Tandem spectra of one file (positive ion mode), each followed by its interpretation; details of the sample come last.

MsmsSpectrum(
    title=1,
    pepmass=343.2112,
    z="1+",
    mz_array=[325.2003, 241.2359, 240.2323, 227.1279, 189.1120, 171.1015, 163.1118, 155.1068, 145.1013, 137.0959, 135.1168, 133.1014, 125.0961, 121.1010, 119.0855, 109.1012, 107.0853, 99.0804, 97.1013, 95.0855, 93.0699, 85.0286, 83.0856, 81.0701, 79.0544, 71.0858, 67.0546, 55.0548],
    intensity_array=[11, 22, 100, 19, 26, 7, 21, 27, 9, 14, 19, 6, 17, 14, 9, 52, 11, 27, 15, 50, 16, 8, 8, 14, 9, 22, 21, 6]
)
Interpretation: Ion formula probably C18H31O6+. (p = 0.63). It comes off at 256 s.
Peak formulas, by exact mass: 55.0548 C4H7+; 67.0546 C5H7+; 71.0858 C5H11+; 79.0544 C6H7+; 81.0701 C6H9+; 83.0856 C6H11+; 85.0286 C4H5O2+; 93.0699 C7H9+; 95.0855 C7H11+; 97.1013 C7H13+; 99.0804 C6H11O+; 107.0853 C8H11+; 109.1012 C8H13+; 119.0855 C9H11+; 125.0961 C8H13O+; 135.1168 C10H15+; 137.0959 C9H13O+; 145.1013 C11H13+; 155.1068 C9H15O2+; 163.1118 C11H15O+; 171.1015 C9H15O3+; 189.1120 C9H17O4+; 227.1279 C12H19O4+; 325.2003 C18H29O5+ (H2O lost)

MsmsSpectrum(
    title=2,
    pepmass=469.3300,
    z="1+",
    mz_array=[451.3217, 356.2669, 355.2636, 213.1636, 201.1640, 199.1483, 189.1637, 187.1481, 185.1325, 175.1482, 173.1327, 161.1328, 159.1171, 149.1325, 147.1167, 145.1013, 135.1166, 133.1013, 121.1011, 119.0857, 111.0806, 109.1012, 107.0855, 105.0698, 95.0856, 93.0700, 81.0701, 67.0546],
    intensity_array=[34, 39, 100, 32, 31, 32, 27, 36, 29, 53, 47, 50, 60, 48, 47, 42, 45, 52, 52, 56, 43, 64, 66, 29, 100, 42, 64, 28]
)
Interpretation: Ion formula C30H45O4+; adduct and structure open. Likely class: Prenol lipids. This scan alone may not settle the call. (p = 0.97). It comes off at 259 s.
Peak formulas, by exact mass: 67.0546 C5H7+; 81.0701 C6H9+; 93.0700 C7H9+; 95.0856 C7H11+; 105.0698 C8H9+; 107.0855 C8H11+; 109.1012 C8H13+; 111.0806 C7H11O+; 119.0857 C9H11+; 135.1166 C10H15+; 145.1013 C11H13+; 147.1167 C11H15+; 149.1325 C11H17+; 159.1171 C12H15+; 161.1328 C12H17+; 173.1327 C13H17+; 175.1482 C13H19+; 185.1325 C14H17+; 187.1481 C14H19+; 189.1637 C14H21+; 199.1483 C15H19+; 201.1640 C15H21+; 213.1636 C16H21+; 355.2636 C24H35O2+; 451.3217 C30H43O3+ (H2O lost)

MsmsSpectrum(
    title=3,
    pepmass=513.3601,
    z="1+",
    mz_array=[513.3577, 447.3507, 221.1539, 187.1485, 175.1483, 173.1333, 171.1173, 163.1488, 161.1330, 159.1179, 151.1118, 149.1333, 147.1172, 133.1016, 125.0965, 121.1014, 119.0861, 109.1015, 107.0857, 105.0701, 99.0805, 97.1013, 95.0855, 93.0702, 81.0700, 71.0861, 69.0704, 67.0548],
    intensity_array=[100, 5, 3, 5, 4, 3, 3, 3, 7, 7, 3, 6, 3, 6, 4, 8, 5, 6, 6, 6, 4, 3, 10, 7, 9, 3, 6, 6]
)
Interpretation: Small ions: 173.1333 C13H17+, 171.1173 C13H15+, 163.1488 C12H19+, 161.1330 C12H17+, 149.1333 C11H17+, 147.1172 C11H15+, 125.0965 C8H13O+, 119.0861 C9H11+, 109.1015 C8H13+, 107.0857 C8H11+, 105.0701 C8H9+, 97.1013 C7H13+, 95.0855 C7H11+, 93.0702 C7H9+, 81.0700 C6H9+, 71.0861 C5H11+, 69.0704 C5H9+, 67.0548 C5H7+. It comes off at 263 s.

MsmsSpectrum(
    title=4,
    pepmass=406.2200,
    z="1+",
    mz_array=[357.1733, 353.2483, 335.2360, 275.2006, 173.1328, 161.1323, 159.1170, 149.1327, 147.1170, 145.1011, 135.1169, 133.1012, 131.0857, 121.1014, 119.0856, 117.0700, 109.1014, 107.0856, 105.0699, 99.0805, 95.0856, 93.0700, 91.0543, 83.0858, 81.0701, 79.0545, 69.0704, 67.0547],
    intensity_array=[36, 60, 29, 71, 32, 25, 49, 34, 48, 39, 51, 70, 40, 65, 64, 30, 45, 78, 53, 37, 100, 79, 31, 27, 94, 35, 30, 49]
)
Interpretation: Small ions: 173.1328 C13H17+, 161.1323 C12H17+, 159.1170 C12H15+, 149.1327 C11H17+, 147.1170 C11H15+, 145.1011 C11H13+, 135.1169 C10H15+, 131.0857 C10H11+, 119.0856 C9H11+, 117.0700 C9H9+, 109.1014 C8H13+, 107.0856 C8H11+, 105.0699 C8H9+, 95.0856 C7H11+, 93.0700 C7H9+, 91.0543 C7H7+, 83.0858 C6H11+, 81.0701 C6H9+, 79.0545 C6H7+, 69.0704 C5H9+, 67.0547 C5H7+. Formula candidates: C22H32NO6+ (91% of fragment height). It comes off at 263 s.

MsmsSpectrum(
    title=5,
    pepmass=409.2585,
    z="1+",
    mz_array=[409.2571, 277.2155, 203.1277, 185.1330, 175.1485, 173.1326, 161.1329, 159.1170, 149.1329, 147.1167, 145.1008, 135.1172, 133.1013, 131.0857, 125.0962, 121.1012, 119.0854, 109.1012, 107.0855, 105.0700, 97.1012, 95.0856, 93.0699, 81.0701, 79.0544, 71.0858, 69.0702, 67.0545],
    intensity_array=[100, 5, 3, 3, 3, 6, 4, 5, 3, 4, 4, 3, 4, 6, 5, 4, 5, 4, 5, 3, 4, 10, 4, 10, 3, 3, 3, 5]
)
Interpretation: Neutral losses: C5H8O4 to 277.2155. Small ions: 173.1326 C13H17+, 161.1329 C12H17+, 159.1170 C12H15+, 149.1329 C11H17+, 147.1167 C11H15+, 145.1008 C11H13+, 135.1172 C10H15+, 131.0857 C10H11+, 119.0854 C9H11+, 109.1012 C8H13+, 107.0855 C8H11+, 105.0700 C8H9+, 97.1012 C7H13+, 95.0856 C7H11+, 93.0699 C7H9+, 81.0701 C6H9+, 79.0544 C6H7+, 71.0858 C5H11+, 69.0702 C5H9+, 67.0545 C5H7+. It comes off at 264 s.

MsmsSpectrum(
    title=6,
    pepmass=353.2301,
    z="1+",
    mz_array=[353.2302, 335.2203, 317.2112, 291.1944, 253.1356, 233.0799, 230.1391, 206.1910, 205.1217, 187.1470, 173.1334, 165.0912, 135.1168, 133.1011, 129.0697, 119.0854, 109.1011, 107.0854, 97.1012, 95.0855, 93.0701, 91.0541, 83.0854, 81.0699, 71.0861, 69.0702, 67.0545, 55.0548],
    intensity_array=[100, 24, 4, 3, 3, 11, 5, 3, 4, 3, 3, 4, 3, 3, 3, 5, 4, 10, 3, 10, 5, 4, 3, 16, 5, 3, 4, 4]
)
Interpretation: Neutral losses: H2O to 335.2203. Small ions: 173.1334 C13H17+, 135.1168 C10H15+, 129.0697 C10H9+, 119.0854 C9H11+, 109.1011 C8H13+, 107.0854 C8H11+, 97.1012 C7H13+, 95.0855 C7H11+, 93.0701 C7H9+, 91.0541 C7H7+, 83.0854 C6H11+, 81.0699 C6H9+, 71.0861 C5H11+, 69.0702 C5H9+, 67.0545 C5H7+, 55.0548 C4H7+. It comes off at 271 s.

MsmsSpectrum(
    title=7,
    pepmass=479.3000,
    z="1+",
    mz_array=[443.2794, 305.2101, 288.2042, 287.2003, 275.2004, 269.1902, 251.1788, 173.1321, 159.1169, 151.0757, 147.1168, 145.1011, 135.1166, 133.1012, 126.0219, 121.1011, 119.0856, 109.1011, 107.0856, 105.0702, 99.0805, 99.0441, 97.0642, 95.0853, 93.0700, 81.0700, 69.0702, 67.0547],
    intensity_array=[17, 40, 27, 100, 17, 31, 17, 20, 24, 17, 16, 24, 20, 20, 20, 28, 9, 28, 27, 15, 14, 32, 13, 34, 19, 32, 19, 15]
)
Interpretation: Likely formula C27H42O7 ([M+H]+, ion C27H43O7+). (p = 0.85). It comes off at 271 s.
Peak formulas, by exact mass: 67.0547 C5H7+; 69.0702 C5H9+; 81.0700 C6H9+; 93.0700 C7H9+; 95.0853 C7H11+; 97.0642 C6H9O+; 99.0441 C5H7O2+; 99.0805 C6H11O+; 105.0702 C8H9+; 107.0856 C8H11+; 109.1011 C8H13+; 119.0856 C9H11+; 135.1166 C10H15+; 145.1011 C11H13+; 147.1168 C11H15+; 151.0757 C9H11O2+; 159.1169 C12H15+; 173.1321 C13H17+; 251.1788 C19H23+; 269.1902 C19H25O+; 275.2004 C18H27O2+; 287.2003 C19H27O2+; 305.2101 C19H29O3+; 443.2794 C27H39O5+ (2 H2O lost)

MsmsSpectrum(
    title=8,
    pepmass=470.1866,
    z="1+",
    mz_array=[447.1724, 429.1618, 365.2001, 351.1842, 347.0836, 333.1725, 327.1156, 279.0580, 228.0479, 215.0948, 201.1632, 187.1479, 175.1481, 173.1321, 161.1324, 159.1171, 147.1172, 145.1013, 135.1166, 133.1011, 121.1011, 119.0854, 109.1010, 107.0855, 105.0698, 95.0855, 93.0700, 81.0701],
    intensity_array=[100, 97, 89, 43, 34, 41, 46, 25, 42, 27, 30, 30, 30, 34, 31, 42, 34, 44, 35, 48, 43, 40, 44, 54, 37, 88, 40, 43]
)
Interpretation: Small ions: 173.1321 C13H17+, 161.1324 C12H17+, 159.1171 C12H15+, 147.1172 C11H15+, 145.1013 C11H13+, 135.1166 C10H15+, 119.0854 C9H11+, 109.1010 C8H13+, 107.0855 C8H11+, 105.0698 C8H9+, 95.0855 C7H11+, 93.0700 C7H9+, 81.0701 C6H9+. It comes off at 273 s.

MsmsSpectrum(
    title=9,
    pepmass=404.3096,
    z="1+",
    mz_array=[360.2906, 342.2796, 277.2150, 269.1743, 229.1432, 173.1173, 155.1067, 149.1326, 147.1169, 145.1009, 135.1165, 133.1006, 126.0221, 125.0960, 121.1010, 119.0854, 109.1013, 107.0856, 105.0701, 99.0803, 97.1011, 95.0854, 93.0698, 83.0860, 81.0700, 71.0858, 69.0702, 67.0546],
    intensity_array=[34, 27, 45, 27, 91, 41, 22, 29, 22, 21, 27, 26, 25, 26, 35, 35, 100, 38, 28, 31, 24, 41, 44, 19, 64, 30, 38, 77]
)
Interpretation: Small ions: 149.1326 C11H17+, 147.1169 C11H15+, 145.1009 C11H13+, 135.1165 C10H15+, 119.0854 C9H11+, 109.1013 C8H13+, 107.0856 C8H11+, 105.0701 C8H9+, 97.1011 C7H13+, 95.0854 C7H11+, 93.0698 C7H9+, 83.0860 C6H11+, 81.0700 C6H9+, 71.0858 C5H11+, 69.0702 C5H9+, 67.0546 C5H7+. It comes off at 276 s.

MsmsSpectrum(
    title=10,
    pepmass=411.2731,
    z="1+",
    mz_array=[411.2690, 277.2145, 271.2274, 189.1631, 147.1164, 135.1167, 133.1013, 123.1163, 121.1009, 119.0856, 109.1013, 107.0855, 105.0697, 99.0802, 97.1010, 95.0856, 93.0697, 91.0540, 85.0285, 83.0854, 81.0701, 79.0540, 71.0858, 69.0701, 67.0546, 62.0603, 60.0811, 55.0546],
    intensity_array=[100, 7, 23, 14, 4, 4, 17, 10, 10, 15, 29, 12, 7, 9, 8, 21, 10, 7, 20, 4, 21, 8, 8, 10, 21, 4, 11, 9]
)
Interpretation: Small ions: 147.1164 C11H15+, 135.1167 C10H15+, 123.1163 C9H15+, 119.0856 C9H11+, 109.1013 C8H13+, 107.0855 C8H11+, 105.0697 C8H9+, 97.1010 C7H13+, 95.0856 C7H11+, 93.0697 C7H9+, 91.0540 C7H7+, 85.0285 C4H5O2+, 83.0854 C6H11+, 81.0701 C6H9+, 79.0540 C6H7+, 71.0858 C5H11+, 69.0701 C5H9+, 67.0546 C5H7+, 62.0603 C2H8NO+, 60.0811 C3H10N+, 55.0546 C4H7+. It comes off at 276 s.

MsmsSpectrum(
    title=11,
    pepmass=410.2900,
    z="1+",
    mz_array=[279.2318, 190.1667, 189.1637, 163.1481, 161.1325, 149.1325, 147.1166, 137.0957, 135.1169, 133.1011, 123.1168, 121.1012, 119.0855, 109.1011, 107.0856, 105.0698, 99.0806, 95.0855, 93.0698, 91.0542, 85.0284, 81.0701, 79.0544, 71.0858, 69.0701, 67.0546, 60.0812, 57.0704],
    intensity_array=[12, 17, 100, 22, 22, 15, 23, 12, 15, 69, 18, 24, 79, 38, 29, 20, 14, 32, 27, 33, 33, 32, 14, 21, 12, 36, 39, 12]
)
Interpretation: Formula candidates: C23H40NO5+ (96% of fragment height). Assuming C23H40NO5+: peaks explained: 279.2318 C18H31O2+, 189.1637 C14H21+, 163.1481 C12H19+, 161.1325 C12H17+, 149.1325 C11H17+, 147.1166 C11H15+, 137.0957 C9H13O+, 135.1169 C10H15+, 123.1168 C9H15+, 119.0855 C9H11+, 109.1011 C8H13+, 107.0856 C8H11+, 105.0698 C8H9+, 99.0806 C6H11O+, 95.0855 C7H11+, 93.0698 C7H9+, 91.0542 C7H7+, 85.0284 C4H5O2+, 81.0701 C6H9+, 79.0544 C6H7+, 71.0858 C5H11+, 69.0701 C5H9+, 67.0546 C5H7+, 60.0812 C3H10N+, 57.0704 C4H9+. It comes off at 280 s.

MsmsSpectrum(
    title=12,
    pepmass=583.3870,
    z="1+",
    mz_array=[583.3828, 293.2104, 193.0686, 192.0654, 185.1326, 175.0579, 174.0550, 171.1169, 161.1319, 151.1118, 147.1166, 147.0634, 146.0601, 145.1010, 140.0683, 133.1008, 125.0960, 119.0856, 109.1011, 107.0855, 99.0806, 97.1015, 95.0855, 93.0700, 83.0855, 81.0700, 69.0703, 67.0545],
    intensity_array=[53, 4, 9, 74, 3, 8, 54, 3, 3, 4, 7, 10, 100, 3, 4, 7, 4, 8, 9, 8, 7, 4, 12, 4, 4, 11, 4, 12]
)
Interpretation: Small ions: 147.1166 C11H15+, 119.0856 C9H11+, 109.1011 C8H13+, 107.0855 C8H11+, 95.0855 C7H11+, 81.0700 C6H9+, 67.0545 C5H7+. It comes off at 288 s.

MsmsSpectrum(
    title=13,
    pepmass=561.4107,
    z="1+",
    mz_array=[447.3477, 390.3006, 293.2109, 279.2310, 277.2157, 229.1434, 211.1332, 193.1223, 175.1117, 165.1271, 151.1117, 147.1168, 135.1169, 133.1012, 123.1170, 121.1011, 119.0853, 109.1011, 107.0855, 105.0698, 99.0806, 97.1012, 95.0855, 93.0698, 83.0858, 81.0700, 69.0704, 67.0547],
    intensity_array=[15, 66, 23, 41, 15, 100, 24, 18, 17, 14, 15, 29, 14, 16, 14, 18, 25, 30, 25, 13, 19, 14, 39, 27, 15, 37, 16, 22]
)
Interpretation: Small ions: 147.1168 C11H15+, 135.1169 C10H15+, 123.1170 C9H15+, 119.0853 C9H11+, 109.1011 C8H13+, 107.0855 C8H11+, 105.0698 C8H9+, 97.1012 C7H13+, 95.0855 C7H11+, 93.0698 C7H9+, 83.0858 C6H11+, 81.0700 C6H9+, 69.0704 C5H9+, 67.0547 C5H7+. Formula candidates: C29H57N2O8+ (92% of fragment height). It comes off at 288 s.

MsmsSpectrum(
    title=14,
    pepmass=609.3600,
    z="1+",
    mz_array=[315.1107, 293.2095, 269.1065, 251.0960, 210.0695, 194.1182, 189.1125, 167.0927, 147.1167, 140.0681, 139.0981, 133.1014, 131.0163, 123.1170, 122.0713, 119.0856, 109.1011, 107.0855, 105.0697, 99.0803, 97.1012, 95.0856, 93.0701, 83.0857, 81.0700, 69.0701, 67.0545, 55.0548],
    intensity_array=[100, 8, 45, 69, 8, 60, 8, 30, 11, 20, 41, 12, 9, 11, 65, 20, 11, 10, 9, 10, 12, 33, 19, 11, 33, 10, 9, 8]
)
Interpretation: Small ions: 147.1167 C11H15+, 123.1170 C9H15+, 119.0856 C9H11+, 109.1011 C8H13+, 107.0855 C8H11+, 105.0697 C8H9+, 97.1012 C7H13+, 95.0856 C7H11+, 93.0701 C7H9+, 83.0857 C6H11+, 81.0700 C6H9+, 69.0701 C5H9+, 67.0545 C5H7+, 55.0548 C4H7+. It comes off at 291 s.

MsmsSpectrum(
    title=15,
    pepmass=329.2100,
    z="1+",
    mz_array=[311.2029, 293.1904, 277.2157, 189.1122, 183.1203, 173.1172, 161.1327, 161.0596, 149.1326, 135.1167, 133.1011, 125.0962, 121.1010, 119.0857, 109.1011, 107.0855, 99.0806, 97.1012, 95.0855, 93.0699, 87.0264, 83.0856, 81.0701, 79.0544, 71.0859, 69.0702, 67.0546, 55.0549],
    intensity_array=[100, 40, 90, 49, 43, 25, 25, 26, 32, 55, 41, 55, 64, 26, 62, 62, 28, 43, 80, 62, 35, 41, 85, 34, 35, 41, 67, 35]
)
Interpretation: Ion formula probably C21H29O3+. This scan alone may not settle the call. (p = 0.72). It comes off at 292 s.
Peak formulas, by exact mass: 55.0549 C4H7+; 67.0546 C5H7+; 69.0702 C5H9+; 71.0859 C5H11+; 79.0544 C6H7+; 81.0701 C6H9+; 83.0856 C6H11+; 93.0699 C7H9+; 95.0855 C7H11+; 97.1012 C7H13+; 99.0806 C6H11O+; 107.0855 C8H11+; 109.1011 C8H13+; 119.0857 C9H11+; 125.0962 C8H13O+; 135.1167 C10H15+; 149.1326 C11H17+; 161.0596 C10H9O2+; 161.1327 C12H17+; 173.1172 C9H17O3+; 293.1904 C21H25O+ (2 H2O lost)

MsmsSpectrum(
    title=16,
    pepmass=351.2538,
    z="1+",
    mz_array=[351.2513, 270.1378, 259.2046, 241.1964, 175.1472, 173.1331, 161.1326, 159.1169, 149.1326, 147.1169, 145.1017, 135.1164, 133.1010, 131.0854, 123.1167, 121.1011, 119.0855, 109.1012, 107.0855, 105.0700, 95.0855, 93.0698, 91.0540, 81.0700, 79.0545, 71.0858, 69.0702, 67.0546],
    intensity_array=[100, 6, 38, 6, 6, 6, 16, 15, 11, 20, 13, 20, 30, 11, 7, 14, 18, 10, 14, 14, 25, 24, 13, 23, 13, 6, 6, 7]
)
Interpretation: Likely formula C21H34O4 ([M+H]+, ion C21H35O4+). (p = 0.92). It comes off at 294 s.
Peak formulas, by exact mass: 67.0546 C5H7+; 69.0702 C5H9+; 71.0858 C5H11+; 79.0545 C6H7+; 81.0700 C6H9+; 91.0540 C7H7+; 93.0698 C7H9+; 95.0855 C7H11+; 105.0700 C8H9+; 107.0855 C8H11+; 109.1012 C8H13+; 119.0855 C9H11+; 123.1167 C9H15+; 131.0854 C10H11+; 135.1164 C10H15+; 145.1017 C11H13+; 147.1169 C11H15+; 149.1326 C11H17+; 159.1169 C12H15+; 161.1326 C12H17+; 173.1331 C13H17+; 175.1472 C13H19+; 241.1964 C18H25+; 259.2046 C18H27O+ (C3H8O3 lost); 351.2513 C21H35O4+ (precursor)

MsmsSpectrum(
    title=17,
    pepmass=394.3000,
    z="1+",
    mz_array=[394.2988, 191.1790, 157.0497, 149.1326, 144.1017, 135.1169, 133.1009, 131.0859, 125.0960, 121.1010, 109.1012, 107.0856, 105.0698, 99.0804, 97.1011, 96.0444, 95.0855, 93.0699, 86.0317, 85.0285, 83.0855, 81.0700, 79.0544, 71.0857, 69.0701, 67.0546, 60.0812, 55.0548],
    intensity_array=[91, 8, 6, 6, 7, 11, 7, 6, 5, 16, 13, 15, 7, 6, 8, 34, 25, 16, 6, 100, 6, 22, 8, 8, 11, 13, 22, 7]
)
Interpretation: Small ions: 149.1326 C11H17+, 135.1169 C10H15+, 131.0859 C10H11+, 109.1012 C8H13+, 107.0856 C8H11+, 105.0698 C8H9+, 97.1011 C7H13+, 95.0855 C7H11+, 93.0699 C7H9+, 85.0285 C4H5O2+, 83.0855 C6H11+, 81.0700 C6H9+, 79.0544 C6H7+, 71.0857 C5H11+, 69.0701 C5H9+, 67.0546 C5H7+, 60.0812 C3H10N+, 55.0548 C4H7+. It comes off at 294 s.

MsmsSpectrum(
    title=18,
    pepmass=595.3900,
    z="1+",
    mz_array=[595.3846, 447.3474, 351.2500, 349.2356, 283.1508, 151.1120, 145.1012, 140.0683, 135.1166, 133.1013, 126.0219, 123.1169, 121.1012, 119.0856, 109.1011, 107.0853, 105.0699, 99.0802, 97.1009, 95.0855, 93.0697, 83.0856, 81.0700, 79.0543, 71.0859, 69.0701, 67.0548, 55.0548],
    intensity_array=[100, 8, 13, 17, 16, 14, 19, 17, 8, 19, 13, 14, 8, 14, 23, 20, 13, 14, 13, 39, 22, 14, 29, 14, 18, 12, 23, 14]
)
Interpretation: Small ions: 151.1120 C10H15O+, 145.1012 C11H13+, 135.1166 C10H15+, 123.1169 C9H15+, 119.0856 C9H11+, 109.1011 C8H13+, 107.0853 C8H11+, 105.0699 C8H9+, 97.1009 C7H13+, 95.0855 C7H11+, 93.0697 C7H9+, 83.0856 C6H11+, 81.0700 C6H9+, 79.0543 C6H7+, 71.0859 C5H11+, 69.0701 C5H9+, 67.0548 C5H7+, 55.0548 C4H7+. It comes off at 304 s.

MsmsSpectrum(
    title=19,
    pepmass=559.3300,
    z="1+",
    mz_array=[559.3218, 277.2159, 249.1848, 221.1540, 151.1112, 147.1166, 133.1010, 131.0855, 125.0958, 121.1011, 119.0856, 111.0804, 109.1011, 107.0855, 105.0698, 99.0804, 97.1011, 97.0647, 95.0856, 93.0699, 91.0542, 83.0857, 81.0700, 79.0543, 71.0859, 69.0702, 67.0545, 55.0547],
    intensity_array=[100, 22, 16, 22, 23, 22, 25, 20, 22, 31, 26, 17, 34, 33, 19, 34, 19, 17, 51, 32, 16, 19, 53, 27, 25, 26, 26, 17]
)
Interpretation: Small ions: 147.1166 C11H15+, 131.0855 C10H11+, 119.0856 C9H11+, 109.1011 C8H13+, 107.0855 C8H11+, 105.0698 C8H9+, 97.1011 C7H13+, 95.0856 C7H11+, 93.0699 C7H9+, 91.0542 C7H7+, 83.0857 C6H11+, 81.0700 C6H9+, 79.0543 C6H7+, 71.0859 C5H11+, 69.0702 C5H9+, 67.0545 C5H7+, 55.0547 C4H7+. Formula candidates: C29H51O8S+ (100% of fragment height). It comes off at 308 s.

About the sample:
Sample origin: Mus musculus
Mass spectrometer: Q Exactive
Preparation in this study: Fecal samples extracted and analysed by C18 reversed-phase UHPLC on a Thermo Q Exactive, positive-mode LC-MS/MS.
Material: feces
Method: C18 RP UHPLC, Q Exactive, positive mode
Medium: regular chow diet
Strain: C57BL/6N
Time: before sleep disruption
Treatment: sleep disruption
Latitude and longitude as deposited: 42.06 N, 87.67 W
Study: ONR MouseStudy
